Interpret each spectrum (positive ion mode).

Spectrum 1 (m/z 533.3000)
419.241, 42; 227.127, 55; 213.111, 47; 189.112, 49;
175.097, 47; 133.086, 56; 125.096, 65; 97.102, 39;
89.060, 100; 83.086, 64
Fragments with one fitting formula: 97.102 C7H13+, 89.060 C4H9O2+, 83.086 C6H11+. Elutes at 4.3 min.

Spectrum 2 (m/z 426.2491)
357.097, 24; 281.194, 19; 280.190, 90 (C16H26NO3+); 205.049, 29 (C11H9O4+);
173.081, 100 (C8H13O4+); 149.060, 12 (C9H9O2+); 101.060, 17 (C5H9O2+); 95.086, 15 (C7H11+);
89.060, 24 (C4H9O2+); 88.040, 39
Ion formula probably C22H36NO7+. The call may need more than this one scan. Elutes at 4.2 min.

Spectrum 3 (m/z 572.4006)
189.112, 7 (C9H17O4+); 175.133, 6 (C9H19O3+); 133.086, 7; 132.074, 8;
131.070, 100 (C6H11O3+); 117.091, 16 (C6H13O2+); 115.076, 3; 103.076, 15 (C5H11O2+);
89.060, 14 (C4H9O2+); 87.045, 3
C27H58NO11+; most likely C27H54O11 as [M+NH4]+. No structure assigned. Class: Organooxygen compounds. This scan alone may not settle the call. Elutes at 4.3 min.
Ranked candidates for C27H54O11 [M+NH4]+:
  CC(O)COC(C)COC(C)COC(C)COC(C)COC(C)COC(C)COC(C)COC(C)C(=O)O (in silico), p=0.17
  CC(O)COC(C)COC(C)COC(C)C(=O)OC(C)COC(C)COC(C)COC(C)COC(C)CO, p=0.05
  CC(O)COC(C)COC(C)COC(C)COC(C)COC(C)COC(C)COC(C)COCCC(=O)O, p=0.03
  not listed, p=0.75

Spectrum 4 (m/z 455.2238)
455.225, 100 (C21H36NaO9+ precursor); 173.081, 11 (C8H13O4+); 133.086, 4; 125.096, 5;
117.091, 4 (C6H13O2+); 107.086, 4 (C8H11+); 101.060, 6 (C5H9O2+); 95.086, 3 (C7H11+);
89.060, 9 (C4H9O2+); 81.070, 3 (C6H9+)
Ion formula probably C21H36NaO9+. Elutes at 4.1 min.

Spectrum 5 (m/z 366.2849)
349.261, 24; 157.122, 100 (C9H17O2+); 149.023, 28; 117.091, 20 (C6H13O2+);
115.076, 37 (C6H11O2+); 101.060, 71 (C5H9O2+); 99.081, 49 (C6H11O+); 99.044, 22 (C5H7O2+);
83.087, 25; 81.070, 29 (C6H9+)
C18H40NO6+; most likely C18H36O6 as [M+NH4]+. No structure assigned. Elutes at 4.2 min.
Ranked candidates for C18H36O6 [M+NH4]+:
  CC1COC(C)COC(C)COC(C)COC(C)COC(C)CO1, p=0.07
  1,5,9,13,17,21-hexaoxacyclotetracosane, C1COCCCOCCCOCCCOCCCOCCCOC1, p=0.04
  C=CCOCC(C)OCC(C)OCC(C)OCC(C)OCC(C)O, p=0.04
  not listed, p=0.85

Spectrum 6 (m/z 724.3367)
689.300, 5 (C32H49O16+ (loss of H2O + NH3)); 517.227, 8 (C24H37O12+); 389.180, 12 (C18H29O9+); 346.157, 8;
345.154, 39 (C16H25O8+); 217.107, 37 (C10H17O5+); 174.084, 9; 173.081, 100 (C8H13O4+);
155.070, 56 (C8H11O3+); 111.044, 11 (C6H7O2+)
C32H54NO17+; most likely C32H50O17 as [M+NH4]+. No structure assigned. Class: Carboxylic acids and derivatives. Elutes at 4.3 min.

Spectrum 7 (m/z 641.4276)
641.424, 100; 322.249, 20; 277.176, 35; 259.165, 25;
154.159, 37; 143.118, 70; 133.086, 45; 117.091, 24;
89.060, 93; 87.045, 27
Fragments with one fitting formula: 154.159 C10H20N+, 117.091 C6H13O2+, 89.060 C4H9O2+, 87.045 C4H7O2+. Elutes at 4.2 min.

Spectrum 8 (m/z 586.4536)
233.174, 16 (C12H25O4+); 177.112, 9 (C8H17O4+); 175.133, 43 (C9H19O3+); 133.086, 31;
131.070, 9 (C6H11O3+); 117.091, 100 (C6H13O2+); 115.076, 14 (C6H11O2+); 101.096, 10 (C6H13O+);
89.060, 64 (C4H9O2+); 87.045, 18 (C4H7O2+)
C29H64NO10+; most likely C29H60O10 as [M+NH4]+. No structure assigned. Class: Organooxygen compounds. This scan alone may not settle the call. Elutes at 4.2 min.
Ranked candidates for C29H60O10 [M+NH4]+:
  CCOCC(C)OCC(C)OCC(C)OCC(C)OCC(C)OCC(C)OCC(C)OCC(C)OCC(C)O, p=0.28
  CCOC(C)COC(C)COC(C)COC(C)COC(C)COC(C)COC(C)COC(C)COC(C)CO, p=0.22
  not listed, p=0.50

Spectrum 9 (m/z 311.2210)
293.210, 100 (C18H29O3+ (loss of H2O)); 275.205, 46; 166.956, 82; 151.112, 45 (C10H15O+);
139.112, 43 (C9H15O+); 109.102, 49 (C8H13+); 107.086, 40 (C8H11+); 99.081, 45 (C6H11O+);
95.086, 48 (C7H11+); 81.070, 39 (C6H9+)
Ion formula probably C18H31O4+. Elutes at 4.2 min.

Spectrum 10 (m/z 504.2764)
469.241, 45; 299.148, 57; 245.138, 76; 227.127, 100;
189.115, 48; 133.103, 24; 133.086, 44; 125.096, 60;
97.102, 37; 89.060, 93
Neutral losses: H2O + NH3 to 469.241. Fragments with one fitting formula: 97.102 C7H13+, 89.060 C4H9O2+. Elutes at 4.2 min.

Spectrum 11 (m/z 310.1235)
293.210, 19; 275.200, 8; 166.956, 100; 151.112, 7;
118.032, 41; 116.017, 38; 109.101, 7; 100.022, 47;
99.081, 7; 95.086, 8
Fragments with one fitting formula: 109.101 C8H13+, 99.081 C6H11O+, 95.086 C7H11+. Elutes at 4.2 min.

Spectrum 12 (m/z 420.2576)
385.221, 92 (C20H33O7+ (loss of H2O + NH3)); 245.138, 42 (C12H21O5+); 227.127, 100 (C12H19O4+); 215.128, 41 (C11H19O4+);
213.115, 35 (C14H15NO+•); 189.112, 53 (C9H17O4+); 125.096, 58; 95.086, 67 (C7H11+);
89.060, 49 (C4H9O2+); 83.086, 55 (C6H11+)
Ion formula probably C20H38NO8+. Elutes at 4.1 min.

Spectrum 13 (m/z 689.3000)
346.157, 8; 345.154, 34 (C16H25O8+); 217.107, 14 (C10H17O5+); 174.084, 9;
173.081, 100 (C8H13O4+); 156.074, 6; 155.070, 72 (C8H11O3+); 111.044, 17 (C6H7O2+);
89.060, 7 (C4H9O2+); 83.050, 8 (C5H7O+)
Ion formula probably C32H49O16+. Elutes at 4.3 min.
Ranked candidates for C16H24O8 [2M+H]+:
  1,4,11,14-tetraoxacycloicosane-5,10,15,20-tetrone, O=C1CCCCC(=O)OCCOC(=O)CCCCC(=O)OCCO1, p=0.30
  not listed, p=0.70

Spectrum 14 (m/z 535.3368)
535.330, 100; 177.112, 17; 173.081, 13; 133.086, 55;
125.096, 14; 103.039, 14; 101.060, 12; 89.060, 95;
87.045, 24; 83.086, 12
Fragments with one fitting formula: 103.039 C4H7O3+, 101.060 C5H9O2+, 89.060 C4H9O2+, 87.045 C4H7O2+, 83.086 C6H11+. Ranked ion formulas (unconfirmed): C25H53NaO8P+ (96% of fragment height). Elutes at 4.1 min.

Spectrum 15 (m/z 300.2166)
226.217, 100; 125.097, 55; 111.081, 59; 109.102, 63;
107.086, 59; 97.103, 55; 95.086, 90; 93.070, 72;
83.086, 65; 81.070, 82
The ion is C16H30NO4+. This scan alone may not settle the call. Elutes at 4.3 min.

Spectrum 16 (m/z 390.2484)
272.149, 11 (C13H22NO5+); 211.133, 11 (C12H19O3+); 167.034, 12 (C8H7O4+); 149.023, 100 (C8H5O3+);
147.065, 15 (C6H11O4+); 129.055, 19 (C6H9O3+); 128.071, 10 (C6H10NO2+); 111.044, 18 (C6H7O2+);
101.060, 13 (C5H9O2+); 83.086, 35 (C6H11+)
Ion formula probably C19H36NO7+. The call may need more than this one scan. Elutes at 4.1 min.

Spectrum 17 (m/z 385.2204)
385.221, 51 (C20H33O7+ precursor); 227.127, 24 (C12H19O4+); 189.112, 36 (C9H17O4+); 125.096, 50;
109.101, 23 (C8H13+); 107.086, 22 (C8H11+); 97.102, 35 (C7H13+); 95.086, 100 (C7H11+);
83.086, 30 (C6H11+); 81.070, 19 (C6H9+)
Ion formula probably C20H33O7+. Another ion of the same compound would help confirm this. Elutes at 4.1 min.

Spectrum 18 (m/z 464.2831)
429.249, 64 (C22H37O8+ (loss of H2O + NH3)); 259.153, 57 (C13H23O5+); 245.138, 99 (C12H21O5+); 241.147, 52 (C16H19NO+•);
227.127, 52 (C12H19O4+); 203.128, 40 (C10H19O4+); 189.112, 49 (C9H17O4+); 133.086, 52;
125.096, 58; 89.060, 100 (C4H9O2+)
Ion formula probably C22H42NO9+. Elutes at 4.2 min.

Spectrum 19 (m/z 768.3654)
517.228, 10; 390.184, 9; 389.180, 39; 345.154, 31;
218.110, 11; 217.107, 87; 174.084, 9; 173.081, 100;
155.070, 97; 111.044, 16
Fragments with one fitting formula: 111.044 C6H7O2+. Elutes at 4.3 min.

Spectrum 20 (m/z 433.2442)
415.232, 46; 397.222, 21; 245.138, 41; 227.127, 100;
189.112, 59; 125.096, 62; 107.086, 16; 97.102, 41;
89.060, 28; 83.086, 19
Likely magnesium adduct ion: MgC18H39N3O5S+. Elutes at 4.1 min.

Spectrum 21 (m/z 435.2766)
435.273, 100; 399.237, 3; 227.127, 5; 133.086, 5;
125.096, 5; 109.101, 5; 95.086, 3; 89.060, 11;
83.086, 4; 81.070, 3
Fragments with one fitting formula: 109.101 C8H13+, 95.086 C7H11+, 89.060 C4H9O2+, 83.086 C6H11+, 81.070 C6H9+. Ranked ion formulas (unconfirmed): C22H43O6S+ (86% of fragment height). Elutes at 4.2 min.

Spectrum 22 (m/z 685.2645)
685.267, 100 (C30H46NaO16+ precursor); 539.210, 14 (C24H36NaO12+); 513.194, 22 (C22H34NaO12+); 367.136, 16 (C16H24NaO8+);
341.120, 32 (C14H22NaO8+); 173.081, 14 (C8H13O4+); 169.047, 7 (C6H10NaO4+); 155.070, 9 (C8H11O3+);
117.091, 7 (C6H13O2+); 89.060, 13 (C4H9O2+)
C30H46NaO16+; most likely C30H46O16 as [M+Na]+. No structure assigned. Class: Carboxylic acids and derivatives. Another ion of the same compound would help confirm this. Elutes at 4.3 min.

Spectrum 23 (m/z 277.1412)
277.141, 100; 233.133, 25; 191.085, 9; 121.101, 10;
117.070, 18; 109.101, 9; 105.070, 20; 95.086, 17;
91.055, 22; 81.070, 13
Fragments with one fitting formula: 121.101 C9H13+, 109.101 C8H13+, 105.070 C8H9+, 95.086 C7H11+, 91.055 C7H7+, 81.070 C6H9+. Elutes at 4.2 min.

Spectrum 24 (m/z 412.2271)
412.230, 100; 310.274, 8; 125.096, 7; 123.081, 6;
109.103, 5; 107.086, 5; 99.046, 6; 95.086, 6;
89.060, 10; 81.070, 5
Fragments with one fitting formula: 123.081 C8H11O+, 107.086 C8H11+, 95.086 C7H11+, 89.060 C4H9O2+, 81.070 C6H9+. Elutes at 4.1 min.

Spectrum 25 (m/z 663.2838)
517.227, 7 (C24H37O12+); 346.157, 7; 345.154, 34 (C16H25O8+); 217.107, 12 (C10H17O5+);
174.084, 9; 173.081, 100 (C8H13O4+); 156.073, 4; 155.070, 44 (C8H11O3+);
111.044, 10 (C6H7O2+); 89.060, 4
Ion formula probably C30H47O16+. Another ion of the same compound would help confirm this. Elutes at 4.3 min.

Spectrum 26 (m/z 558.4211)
233.174, 19 (C12H25O4+); 175.133, 46 (C9H19O3+); 133.086, 23; 125.096, 10;
117.091, 100 (C6H13O2+); 115.076, 20 (C6H11O2+); 101.097, 11 (C6H13O+); 99.081, 9 (C6H11O+);
89.060, 50 (C4H9O2+); 87.045, 13 (C4H7O2+)
C27H60NO10+; most likely C27H56O10 as [M+NH4]+. No structure assigned. This scan alone may not settle the call. Elutes at 4.3 min.
Ranked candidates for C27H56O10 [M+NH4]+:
  PPG (9), CC(O)COC(C)COC(C)COC(C)COC(C)COC(C)COC(C)COC(C)COC(C)CO, p=0.16
  not listed, p=0.84

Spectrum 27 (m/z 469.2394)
469.241, 100 (C22H38NaO9+ precursor); 280.190, 59; 227.127, 24 (C12H19O4+); 217.107, 35 (C10H17O5+);
189.114, 33; 131.070, 24 (C6H11O3+); 125.096, 49; 97.102, 38 (C7H13+);
89.060, 50 (C4H9O2+); 87.045, 31 (C4H7O2+)
C22H38NaO9+; most likely C22H38O9 as [M+Na]+. No structure assigned. This scan alone may not settle the call. Elutes at 4.2 min.

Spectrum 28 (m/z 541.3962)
447.347, 8; 175.133, 32 (C9H19O3+); 133.086, 12; 125.096, 7;
117.091, 100 (C6H13O2+); 115.076, 12 (C6H11O2+); 101.096, 8 (C6H13O+); 97.065, 8 (C6H9O+);
89.060, 27 (C4H9O2+); 87.045, 7 (C4H7O2+)
Tentatively PPG (9), CC(O)COC(C)COC(C)COC(C)COC(C)COC(C)COC(C)COC(C)COC(C)CO or a related isomer (C27H56O10, [M+H]+). Elutes at 4.2 min.
Ranked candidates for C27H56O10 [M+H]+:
  PPG (9), CC(O)COC(C)COC(C)COC(C)COC(C)COC(C)COC(C)COC(C)COC(C)CO, p=0.33
  not listed, p=0.67

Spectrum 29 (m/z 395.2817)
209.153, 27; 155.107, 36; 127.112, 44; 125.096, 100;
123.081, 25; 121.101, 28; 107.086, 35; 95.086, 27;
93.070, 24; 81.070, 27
Fragments with one fitting formula: 123.081 C8H11O+, 121.101 C9H13+, 107.086 C8H11+, 95.086 C7H11+, 93.070 C7H9+, 81.070 C6H9+. Ranked ion formulas (unconfirmed): C20H43O5S+ (96% of fragment height); C22H40N2O2P+ (92% of fragment height). Elutes at 4.2 min.

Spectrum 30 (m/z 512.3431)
189.115, 8; 133.086, 18; 131.070, 100 (C6H11O3+); 117.091, 12 (C6H13O2+);
115.076, 16 (C6H11O2+); 103.076, 18 (C5H11O2+); 101.060, 8 (C5H9O2+); 97.065, 8 (C6H9O+);
89.060, 34 (C4H9O2+); 87.045, 10
C24H50NO10+; most likely C24H46O10 as [M+NH4]+. No structure assigned. This scan alone may not settle the call. Elutes at 4.1 min.

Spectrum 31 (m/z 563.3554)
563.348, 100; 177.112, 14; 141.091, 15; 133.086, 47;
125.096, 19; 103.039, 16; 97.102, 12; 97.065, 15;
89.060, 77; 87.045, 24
Fragments with one fitting formula: 103.039 C4H7O3+, 97.102 C7H13+, 97.065 C6H9O+, 89.060 C4H9O2+, 87.045 C4H7O2+. Elutes at 4.1 min.

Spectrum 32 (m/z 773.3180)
773.319, 100 (C34H54NaO18+ precursor); 583.235, 12 (C26H40NaO13+); 557.220, 22 (C24H38NaO13+); 411.162, 19 (C18H28NaO9+);
386.150, 7; 385.146, 36 (C16H26NaO9+); 341.121, 7 (C14H22NaO8+); 217.107, 9 (C10H17O5+);
213.073, 16 (C8H14NaO5+); 155.070, 18 (C8H11O3+)
Ion formula probably C34H54NaO18+. Elutes at 4.3 min.
Ranked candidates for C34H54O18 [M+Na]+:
  O=C(CCCCC(=O)OCCOC(=O)CCCCC(=O)OCCOC(=O)CCCCC(=O)OCCOC(=O)CCCCC(=O)OCCO)OCCO (in silico), p=0.10
  not listed, p=0.90

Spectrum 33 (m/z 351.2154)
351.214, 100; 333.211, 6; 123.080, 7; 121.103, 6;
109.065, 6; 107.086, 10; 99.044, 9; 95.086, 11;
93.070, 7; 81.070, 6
Fragments with one fitting formula: 123.080 C8H11O+, 109.065 C7H9O+, 107.086 C8H11+, 99.044 C5H7O2+, 95.086 C7H11+, 93.070 C7H9+, 81.070 C6H9+. Elutes at 4.1 min.

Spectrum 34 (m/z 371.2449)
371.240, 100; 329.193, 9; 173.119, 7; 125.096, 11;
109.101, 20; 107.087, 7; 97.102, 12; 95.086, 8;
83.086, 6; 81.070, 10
Fragments with one fitting formula: 109.101 C8H13+, 97.102 C7H13+, 95.086 C7H11+, 83.086 C6H11+, 81.070 C6H9+. Elutes at 4.1 min.

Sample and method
Listed for the study as a whole: Homo sapiens, environmental samples
Mass spectrometer: Orbitrap (Q-Exactive)
Preparation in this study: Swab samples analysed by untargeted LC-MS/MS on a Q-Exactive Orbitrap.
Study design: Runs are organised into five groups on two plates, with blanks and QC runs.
Sample metadata: material: swab
